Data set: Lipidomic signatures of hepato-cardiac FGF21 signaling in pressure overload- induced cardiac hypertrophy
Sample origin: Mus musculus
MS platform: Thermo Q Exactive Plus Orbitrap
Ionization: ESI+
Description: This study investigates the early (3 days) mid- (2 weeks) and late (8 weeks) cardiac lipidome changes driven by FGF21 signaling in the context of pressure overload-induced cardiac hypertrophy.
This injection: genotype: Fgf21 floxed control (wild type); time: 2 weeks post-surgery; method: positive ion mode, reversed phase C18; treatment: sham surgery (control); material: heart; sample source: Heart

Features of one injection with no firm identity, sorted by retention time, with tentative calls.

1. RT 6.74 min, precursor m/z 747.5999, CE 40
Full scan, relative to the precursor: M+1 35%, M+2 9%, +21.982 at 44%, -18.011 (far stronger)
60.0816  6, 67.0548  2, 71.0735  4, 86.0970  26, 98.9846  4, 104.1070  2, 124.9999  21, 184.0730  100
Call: Candidate ion formulas, none certain: C41H84N2O7P+ 0.60. If right, neutral C41H83N2O7P, [M+H]+. Under C41H84N2O7P+: assigned ions: 184.0730 C5H15NO4P+, 124.9999 C2H6O4P+, 86.0970 C5H12N+, 60.0816 C3H10N+.

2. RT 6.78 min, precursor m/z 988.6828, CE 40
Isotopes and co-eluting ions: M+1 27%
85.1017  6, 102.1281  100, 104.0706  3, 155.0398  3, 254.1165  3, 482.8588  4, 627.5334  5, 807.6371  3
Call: Low-mass fragments fit 102.1281 C6H16N+, 85.1017 C6H13+.

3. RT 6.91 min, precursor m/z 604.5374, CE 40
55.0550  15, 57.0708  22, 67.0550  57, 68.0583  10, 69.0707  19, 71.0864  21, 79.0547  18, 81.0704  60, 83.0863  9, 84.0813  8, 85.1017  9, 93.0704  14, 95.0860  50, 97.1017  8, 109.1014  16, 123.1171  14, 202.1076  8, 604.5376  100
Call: Low-mass fragments fit 123.1171 C9H15+, 109.1014 C8H13+, 97.1017 C7H13+, 95.0860 C7H11+, 93.0704 C7H9+, 85.1017 C6H13+, 84.0813 C5H10N+, 83.0863 C6H11+, 81.0704 C6H9+, 79.0547 C6H7+, 71.0864 C5H11+, 69.0707 C5H9+, 67.0550 C5H7+, 57.0708 C4H9+, 55.0550 C4H7+.

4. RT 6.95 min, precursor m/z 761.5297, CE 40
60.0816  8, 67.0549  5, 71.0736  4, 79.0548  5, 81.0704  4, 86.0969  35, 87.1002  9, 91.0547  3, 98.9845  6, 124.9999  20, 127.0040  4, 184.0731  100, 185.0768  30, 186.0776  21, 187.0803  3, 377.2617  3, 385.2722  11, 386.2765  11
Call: Low-mass fragments fit 86.0969 C5H12N+, 67.0549 C5H7+, 60.0816 C3H10N+. The spectrum may be mixed.

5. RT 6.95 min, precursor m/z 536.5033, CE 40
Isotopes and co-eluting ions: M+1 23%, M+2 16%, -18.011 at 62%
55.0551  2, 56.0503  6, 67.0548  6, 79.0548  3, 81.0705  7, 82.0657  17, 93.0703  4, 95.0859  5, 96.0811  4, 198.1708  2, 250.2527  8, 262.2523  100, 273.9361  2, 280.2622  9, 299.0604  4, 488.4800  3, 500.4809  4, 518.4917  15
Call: Tentatively the lipid Cer 34:2;O2 (C34H65NO3, [M+H]+).
Annotated peaks: 56.0503 C3H6N+; 67.0548 C5H7+; 81.0705 C6H9+; 82.0657 C5H8N+; 95.0859 C7H11+; 250.2527 C17H32N+; 262.2523 C18H32N+; 518.4917 C34H64NO2+ (loss of H2O)

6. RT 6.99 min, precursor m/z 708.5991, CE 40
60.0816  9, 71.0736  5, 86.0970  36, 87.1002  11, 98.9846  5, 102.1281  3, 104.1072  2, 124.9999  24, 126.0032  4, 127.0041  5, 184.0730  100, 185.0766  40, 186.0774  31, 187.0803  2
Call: Low-mass fragments fit 86.0970 C5H12N+, 60.0816 C3H10N+.

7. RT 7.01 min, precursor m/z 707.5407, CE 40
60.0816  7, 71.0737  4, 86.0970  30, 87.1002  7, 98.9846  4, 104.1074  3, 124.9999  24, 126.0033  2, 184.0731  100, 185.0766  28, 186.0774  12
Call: Lipid PC 30:0 (C38H76NO8P, [M+H]+); chains and positions are not fixed. What was isolated is the M+1 isotope of that ion. The spectrum may be mixed.

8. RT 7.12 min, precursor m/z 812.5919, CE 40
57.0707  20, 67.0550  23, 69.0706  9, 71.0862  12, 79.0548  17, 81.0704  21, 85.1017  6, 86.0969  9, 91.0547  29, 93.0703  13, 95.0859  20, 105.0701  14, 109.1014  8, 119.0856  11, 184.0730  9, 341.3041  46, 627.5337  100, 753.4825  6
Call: Low-mass fragments fit 119.0856 C9H11+, 109.1014 C8H13+, 105.0701 C8H9+, 95.0859 C7H11+, 93.0703 C7H9+, 91.0547 C7H7+, 86.0969 C5H12N+, 85.1017 C6H13+, 81.0704 C6H9+, 79.0548 C6H7+, 71.0862 C5H11+, 69.0706 C5H9+, 67.0550 C5H7+, 57.0707 C4H9+. The spectrum may be mixed.

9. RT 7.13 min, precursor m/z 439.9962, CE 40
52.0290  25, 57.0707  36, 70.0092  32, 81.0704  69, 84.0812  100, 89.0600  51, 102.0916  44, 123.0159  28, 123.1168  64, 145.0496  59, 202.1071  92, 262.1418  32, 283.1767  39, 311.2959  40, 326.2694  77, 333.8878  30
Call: Low-mass fragments fit 123.1168 C9H15+, 89.0600 C4H9O2+, 84.0812 C5H10N+, 81.0704 C6H9+, 57.0707 C4H9+.

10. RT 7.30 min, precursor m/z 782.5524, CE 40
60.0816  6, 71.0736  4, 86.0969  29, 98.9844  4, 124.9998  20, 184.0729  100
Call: Low-mass fragments fit 86.0969 C5H12N+, 60.0816 C3H10N+. The spectrum may be mixed.

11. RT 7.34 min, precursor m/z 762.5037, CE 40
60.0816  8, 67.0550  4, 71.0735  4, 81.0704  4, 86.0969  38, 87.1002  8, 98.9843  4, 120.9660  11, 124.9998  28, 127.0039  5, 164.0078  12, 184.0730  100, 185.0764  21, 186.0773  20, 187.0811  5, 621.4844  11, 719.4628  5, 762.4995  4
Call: Tentative composition C41H74NNaO8P+. The spectrum may be mixed.
Annotated peaks: 60.0816 C3H10N+; 67.0550 C5H7+; 86.0969 C5H12N+; 164.0078 C2H8NNaO4P+; 621.4844 C39H66NaO4+ (loss of C2H8NO4P); 719.4628 C39H69NaO8P+ (loss of C2H5N); 762.4995 C41H74NNaO8P+ (precursor)

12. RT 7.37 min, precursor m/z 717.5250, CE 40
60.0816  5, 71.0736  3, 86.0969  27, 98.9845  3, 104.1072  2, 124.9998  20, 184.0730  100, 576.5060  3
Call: Lipid PE 34:2 (C39H74NO8P, [M+H]+); chains and positions are not fixed. What was isolated is the M+1 isotope of that ion. The spectrum may be mixed.

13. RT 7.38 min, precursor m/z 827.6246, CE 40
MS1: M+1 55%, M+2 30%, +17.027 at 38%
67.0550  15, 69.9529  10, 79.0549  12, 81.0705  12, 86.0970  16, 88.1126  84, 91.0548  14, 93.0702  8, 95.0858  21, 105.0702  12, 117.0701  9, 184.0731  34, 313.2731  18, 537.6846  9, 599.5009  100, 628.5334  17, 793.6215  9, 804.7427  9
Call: Low-mass fragments fit 117.0701 C9H9+, 105.0702 C8H9+, 95.0858 C7H11+, 93.0702 C7H9+, 91.0548 C7H7+, 88.1126 C5H14N+, 86.0970 C5H12N+, 81.0705 C6H9+, 79.0549 C6H7+, 67.0550 C5H7+.

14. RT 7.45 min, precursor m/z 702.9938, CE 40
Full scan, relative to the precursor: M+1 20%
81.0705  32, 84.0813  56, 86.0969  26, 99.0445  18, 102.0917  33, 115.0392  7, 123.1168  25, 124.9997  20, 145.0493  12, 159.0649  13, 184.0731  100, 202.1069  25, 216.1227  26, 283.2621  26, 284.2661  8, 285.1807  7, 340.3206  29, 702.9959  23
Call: Low-mass fragments fit 123.1168 C9H15+, 115.0392 C5H7O3+, 86.0969 C5H12N+, 84.0813 C5H10N+, 81.0705 C6H9+.

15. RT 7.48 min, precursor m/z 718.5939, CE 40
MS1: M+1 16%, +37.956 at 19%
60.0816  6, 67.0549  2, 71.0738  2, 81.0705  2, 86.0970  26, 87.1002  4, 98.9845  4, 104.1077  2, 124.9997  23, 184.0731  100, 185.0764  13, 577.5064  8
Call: Probably SM 35:1;O2, C40H81N2O6P, as [M+H]+. What was isolated is the M+1 isotope of that ion.

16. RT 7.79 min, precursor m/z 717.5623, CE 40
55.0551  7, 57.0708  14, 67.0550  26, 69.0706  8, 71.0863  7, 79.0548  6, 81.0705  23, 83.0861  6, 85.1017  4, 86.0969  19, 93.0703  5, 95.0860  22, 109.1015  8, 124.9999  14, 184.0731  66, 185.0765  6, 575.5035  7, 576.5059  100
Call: Low-mass fragments fit 109.1015 C8H13+, 95.0860 C7H11+, 93.0703 C7H9+, 86.0969 C5H12N+, 83.0861 C6H11+, 81.0705 C6H9+, 79.0548 C6H7+, 71.0863 C5H11+, 69.0706 C5H9+, 67.0550 C5H7+, 57.0708 C4H9+, 55.0551 C4H7+. The spectrum may be mixed.

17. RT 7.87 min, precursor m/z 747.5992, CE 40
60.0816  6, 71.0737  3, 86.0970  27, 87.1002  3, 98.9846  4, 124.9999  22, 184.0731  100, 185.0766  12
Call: Low-mass fragments fit 86.0970 C5H12N+, 60.0816 C3H10N+. Candidate ion formulas, none certain: C41H84N2O7P+ 0.43. The spectrum may be mixed.

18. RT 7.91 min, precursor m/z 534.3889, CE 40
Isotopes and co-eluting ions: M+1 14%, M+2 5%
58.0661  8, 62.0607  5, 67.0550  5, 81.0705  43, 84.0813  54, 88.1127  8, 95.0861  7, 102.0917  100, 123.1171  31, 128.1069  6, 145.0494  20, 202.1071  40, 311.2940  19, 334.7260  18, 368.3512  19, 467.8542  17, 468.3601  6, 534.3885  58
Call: Low-mass fragments fit 123.1171 C9H15+, 95.0861 C7H11+, 88.1127 C5H14N+, 84.0813 C5H10N+, 81.0705 C6H9+, 67.0550 C5H7+, 62.0607 C2H8NO+, 58.0661 C3H8N+. Candidate ion formulas, none certain: C30H52N3O5+ 0.16.

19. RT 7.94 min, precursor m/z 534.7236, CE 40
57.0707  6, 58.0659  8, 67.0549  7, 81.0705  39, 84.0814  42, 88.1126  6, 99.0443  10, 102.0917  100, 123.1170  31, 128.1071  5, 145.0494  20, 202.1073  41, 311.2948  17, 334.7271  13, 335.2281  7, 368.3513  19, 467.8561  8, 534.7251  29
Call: Low-mass fragments fit 123.1170 C9H15+, 88.1126 C5H14N+, 84.0814 C5H10N+, 81.0705 C6H9+, 67.0549 C5H7+, 58.0659 C3H8N+, 57.0707 C4H9+. The spectrum may be mixed.

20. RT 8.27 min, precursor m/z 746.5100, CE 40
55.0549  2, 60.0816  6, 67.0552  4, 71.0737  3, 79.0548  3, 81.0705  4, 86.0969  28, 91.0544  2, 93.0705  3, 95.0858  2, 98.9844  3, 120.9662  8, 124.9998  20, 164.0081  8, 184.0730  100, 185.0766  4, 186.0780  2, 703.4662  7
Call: Tentative composition C43H73NO7P+. Another ion of the same compound would help confirm this. The spectrum may be mixed.
Annotated peaks: 60.0816 C3H10N+; 86.0969 C5H12N+; 124.9998 C2H6O4P+; 184.0730 C5H15NO4P+

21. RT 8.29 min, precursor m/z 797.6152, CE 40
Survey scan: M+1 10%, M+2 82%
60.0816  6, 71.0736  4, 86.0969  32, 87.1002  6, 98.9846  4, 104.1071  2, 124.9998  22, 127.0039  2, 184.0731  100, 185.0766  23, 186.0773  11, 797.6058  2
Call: Tentative composition C45H86N2O7P+.
Annotated peaks: 60.0816 C3H10N+; 86.0969 C5H12N+; 124.9998 C2H6O4P+; 184.0731 C5H15NO4P+

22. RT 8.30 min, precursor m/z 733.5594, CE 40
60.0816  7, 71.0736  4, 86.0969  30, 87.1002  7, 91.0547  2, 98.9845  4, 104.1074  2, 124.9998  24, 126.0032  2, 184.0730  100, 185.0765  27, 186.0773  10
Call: Low-mass fragments fit 86.0969 C5H12N+, 60.0816 C3H10N+. The spectrum may be mixed.

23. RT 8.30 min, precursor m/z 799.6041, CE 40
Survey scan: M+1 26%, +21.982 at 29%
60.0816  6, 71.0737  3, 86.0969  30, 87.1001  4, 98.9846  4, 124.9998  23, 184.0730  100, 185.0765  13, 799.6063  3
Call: Tentative composition C45H85NO8P+.

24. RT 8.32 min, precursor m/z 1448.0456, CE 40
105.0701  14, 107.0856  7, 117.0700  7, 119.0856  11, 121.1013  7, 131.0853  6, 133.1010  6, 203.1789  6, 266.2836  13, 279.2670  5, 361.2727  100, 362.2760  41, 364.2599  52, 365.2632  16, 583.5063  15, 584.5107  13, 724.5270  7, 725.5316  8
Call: Probably PE O-36:5, C41H74NO7P, as [2M+H]+. Another ion of the same compound would help confirm this.
Annotated peaks: 105.0701 C8H9+; 107.0856 C8H11+; 117.0700 C9H9+; 119.0856 C9H11+; 121.1013 C9H13+; 131.0853 C10H11+; 133.1010 C10H13+; 203.1789 C15H23+; 266.2836 C18H36N+

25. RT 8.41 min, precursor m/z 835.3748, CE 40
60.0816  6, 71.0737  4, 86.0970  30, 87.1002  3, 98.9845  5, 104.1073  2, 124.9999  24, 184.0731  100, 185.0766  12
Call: Low-mass fragments fit 86.0970 C5H12N+, 60.0816 C3H10N+. The spectrum may be mixed.
